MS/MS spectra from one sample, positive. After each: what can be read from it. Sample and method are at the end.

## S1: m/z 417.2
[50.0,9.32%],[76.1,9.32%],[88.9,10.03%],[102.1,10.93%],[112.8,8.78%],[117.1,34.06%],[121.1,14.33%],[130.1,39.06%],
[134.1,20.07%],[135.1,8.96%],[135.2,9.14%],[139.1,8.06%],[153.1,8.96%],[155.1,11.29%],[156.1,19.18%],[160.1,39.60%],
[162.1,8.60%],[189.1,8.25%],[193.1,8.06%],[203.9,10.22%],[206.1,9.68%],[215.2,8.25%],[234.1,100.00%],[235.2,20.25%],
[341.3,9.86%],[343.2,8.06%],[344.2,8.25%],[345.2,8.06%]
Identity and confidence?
Tentatively ramipril, CCOC(=O)C(CCc1ccccc1)NC(C)C(=O)N1C(C(=O)O)CC2CCCC21 or a related isomer (C23H32N2O5, [M+H]+). Class: Carboxylic acids and derivatives. Eluted at 237 s.
Chance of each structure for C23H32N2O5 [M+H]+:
ramipril, CCOC(=O)C(CCc1ccccc1)NC(C)C(=O)N1C(C(=O)O)CC2CCCC21: 60%
Zabicipril, CCOC(=O)C(CCc1ccccc1)NC(C)C(=O)N1C2CCC(CC2)C1C(=O)O: 22%
none of these: 18%

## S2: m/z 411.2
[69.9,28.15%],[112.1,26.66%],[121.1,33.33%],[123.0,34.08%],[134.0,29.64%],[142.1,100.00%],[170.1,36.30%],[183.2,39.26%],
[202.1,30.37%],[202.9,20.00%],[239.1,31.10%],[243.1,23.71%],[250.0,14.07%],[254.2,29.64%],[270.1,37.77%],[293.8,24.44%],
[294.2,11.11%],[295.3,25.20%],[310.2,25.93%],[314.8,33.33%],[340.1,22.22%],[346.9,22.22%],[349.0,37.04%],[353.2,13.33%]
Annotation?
Tentative composition C24H31N2O2S+. This scan alone may not settle the call. Eluted at 246 s.

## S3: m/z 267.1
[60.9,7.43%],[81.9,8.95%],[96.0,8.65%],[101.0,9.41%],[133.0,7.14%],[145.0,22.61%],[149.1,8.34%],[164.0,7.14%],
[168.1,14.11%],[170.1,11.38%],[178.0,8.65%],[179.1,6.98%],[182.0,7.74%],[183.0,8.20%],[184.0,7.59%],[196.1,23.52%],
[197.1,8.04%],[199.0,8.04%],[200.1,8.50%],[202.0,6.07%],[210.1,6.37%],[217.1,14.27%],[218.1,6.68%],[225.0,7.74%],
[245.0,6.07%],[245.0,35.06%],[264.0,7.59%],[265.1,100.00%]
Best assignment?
Tentative composition C15H13FNaO2+. This ion alone may not settle the call. Eluted at 310 s.

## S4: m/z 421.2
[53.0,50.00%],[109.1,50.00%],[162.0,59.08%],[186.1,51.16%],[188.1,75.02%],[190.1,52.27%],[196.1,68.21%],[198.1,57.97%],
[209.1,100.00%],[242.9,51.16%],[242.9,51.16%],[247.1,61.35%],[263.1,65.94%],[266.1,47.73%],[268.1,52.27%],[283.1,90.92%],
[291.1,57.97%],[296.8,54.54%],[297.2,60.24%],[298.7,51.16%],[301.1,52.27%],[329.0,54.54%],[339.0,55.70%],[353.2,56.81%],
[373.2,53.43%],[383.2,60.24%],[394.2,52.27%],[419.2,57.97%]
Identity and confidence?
Tentative composition C25H29N2O4+. This scan alone may not settle the call. Eluted at 301 s.

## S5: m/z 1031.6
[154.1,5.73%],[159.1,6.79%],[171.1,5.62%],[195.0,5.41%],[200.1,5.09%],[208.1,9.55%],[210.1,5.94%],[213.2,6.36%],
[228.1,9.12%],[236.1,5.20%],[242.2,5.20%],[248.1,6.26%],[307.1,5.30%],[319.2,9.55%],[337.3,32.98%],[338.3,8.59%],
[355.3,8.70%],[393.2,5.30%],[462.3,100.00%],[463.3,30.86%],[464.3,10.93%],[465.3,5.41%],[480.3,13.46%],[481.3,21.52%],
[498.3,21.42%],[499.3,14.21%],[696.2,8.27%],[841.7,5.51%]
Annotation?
Ion formula C52H91N2O14S2+; adduct and structure open. This scan alone may not settle the call. Eluted at 250 s.
Chance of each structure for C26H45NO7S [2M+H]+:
Taurocholic acid, CC(CCC(=O)NCCS(=O)(=O)O)C1CCC2C3C(O)CC4CC(O)CCC4(C)C3CC(O)C12C: 30%
CC1CC(O)CC2CC(O)C3C(CC(O)C4(C)C(C(C)CCC(=O)NCCS(=O)(=O)O)CCC34)C12: 3%
none of these: 67%

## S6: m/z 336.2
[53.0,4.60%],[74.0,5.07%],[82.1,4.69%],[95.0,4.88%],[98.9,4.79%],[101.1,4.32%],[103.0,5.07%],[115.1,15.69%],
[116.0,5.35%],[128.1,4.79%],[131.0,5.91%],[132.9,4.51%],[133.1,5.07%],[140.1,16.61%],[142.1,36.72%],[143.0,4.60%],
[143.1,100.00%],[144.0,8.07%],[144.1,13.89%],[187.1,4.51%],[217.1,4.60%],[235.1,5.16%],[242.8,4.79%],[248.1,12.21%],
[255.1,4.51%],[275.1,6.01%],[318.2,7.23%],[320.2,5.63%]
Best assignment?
Tentatively CCCCCC(O)c1cccc(OCc2ccc3ccccc3n2)c1 (C22H25NO2, [M+H]+). Class: Quinolines and derivatives. Eluted at 337 s.
Chance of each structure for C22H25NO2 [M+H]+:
CCCCCC(O)c1cccc(OCc2ccc3ccccc3n2)c1: 56%
1-[4-(quinolin-2-ylmethoxy)phenyl]hexan-1-ol, CCCCCC(O)c1ccc(OCc2ccc3ccccc3n2)cc1: 10%
none of these: 34%

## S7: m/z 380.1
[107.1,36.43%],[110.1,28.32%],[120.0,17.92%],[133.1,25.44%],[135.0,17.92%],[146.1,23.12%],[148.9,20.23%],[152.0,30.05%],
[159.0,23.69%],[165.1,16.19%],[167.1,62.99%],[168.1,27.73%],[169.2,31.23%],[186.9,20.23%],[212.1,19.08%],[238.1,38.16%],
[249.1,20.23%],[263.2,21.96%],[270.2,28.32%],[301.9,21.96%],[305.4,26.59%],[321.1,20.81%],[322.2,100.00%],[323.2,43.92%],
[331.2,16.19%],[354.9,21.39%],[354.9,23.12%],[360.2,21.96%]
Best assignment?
Tentative composition C21H24ClNNaO2+. This ion alone may not settle the call. Eluted at 253 s.

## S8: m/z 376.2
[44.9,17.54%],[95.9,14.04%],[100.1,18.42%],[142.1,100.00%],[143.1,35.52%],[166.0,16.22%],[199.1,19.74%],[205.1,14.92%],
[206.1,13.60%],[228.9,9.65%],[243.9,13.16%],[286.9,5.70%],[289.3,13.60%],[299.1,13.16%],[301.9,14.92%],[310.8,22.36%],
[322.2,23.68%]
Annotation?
Tentative composition C22H27NNaO3+. This ion alone may not settle the call. Eluted at 252 s.

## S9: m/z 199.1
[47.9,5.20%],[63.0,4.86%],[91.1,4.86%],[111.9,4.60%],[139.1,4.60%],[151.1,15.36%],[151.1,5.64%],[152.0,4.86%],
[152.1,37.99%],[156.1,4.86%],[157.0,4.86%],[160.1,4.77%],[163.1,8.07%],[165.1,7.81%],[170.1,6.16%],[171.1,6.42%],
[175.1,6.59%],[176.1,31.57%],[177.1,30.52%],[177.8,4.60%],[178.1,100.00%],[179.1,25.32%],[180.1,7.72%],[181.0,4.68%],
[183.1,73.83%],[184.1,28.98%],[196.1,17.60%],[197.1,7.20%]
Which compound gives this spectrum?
Tentative composition C14H12F+. May be an in-source fragment. Eluted at 307 s.

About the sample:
Instrument: maXis
Sample metadata: extract: methanol; dose: 10 µM; run type: standard
Dataset: NIH Pharmacologically Active Library
